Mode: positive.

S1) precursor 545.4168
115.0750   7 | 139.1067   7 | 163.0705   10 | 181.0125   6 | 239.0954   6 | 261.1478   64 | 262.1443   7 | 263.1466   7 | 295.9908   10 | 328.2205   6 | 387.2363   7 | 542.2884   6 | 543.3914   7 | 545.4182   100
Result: Candidate ion formulas, none certain: C29H57N2O7+ 0.10. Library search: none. tR 6.3 min.

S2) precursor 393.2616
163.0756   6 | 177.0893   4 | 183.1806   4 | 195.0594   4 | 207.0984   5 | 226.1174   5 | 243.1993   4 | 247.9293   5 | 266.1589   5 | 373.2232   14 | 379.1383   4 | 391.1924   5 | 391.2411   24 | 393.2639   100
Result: No confident formula. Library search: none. tR 4.3 min.

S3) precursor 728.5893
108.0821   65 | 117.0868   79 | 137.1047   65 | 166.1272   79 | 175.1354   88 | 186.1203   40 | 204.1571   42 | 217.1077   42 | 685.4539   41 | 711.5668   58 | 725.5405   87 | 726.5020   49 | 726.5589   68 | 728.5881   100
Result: Ion formula C38H82NO11+; adduct and structure open. This scan alone may not settle the call. tR 6.0 min.

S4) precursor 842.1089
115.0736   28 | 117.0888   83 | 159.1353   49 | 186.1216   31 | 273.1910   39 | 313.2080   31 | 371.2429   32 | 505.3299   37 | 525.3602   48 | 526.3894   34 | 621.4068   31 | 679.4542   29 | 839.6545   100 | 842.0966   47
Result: No confident formula. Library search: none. tR 6.5 min.

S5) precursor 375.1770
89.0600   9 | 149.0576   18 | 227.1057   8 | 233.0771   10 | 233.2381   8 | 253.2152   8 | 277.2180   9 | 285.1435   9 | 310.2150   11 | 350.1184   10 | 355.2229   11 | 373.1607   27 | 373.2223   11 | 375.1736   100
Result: Small ions: 89.0600 C4H9O2+. No confident formula. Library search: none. tR 3.9 min.

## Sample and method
Organism: Homo sapiens
Instrument: maXis
Material: skin
Clinical group: healthy
Project: DrugMetabolism
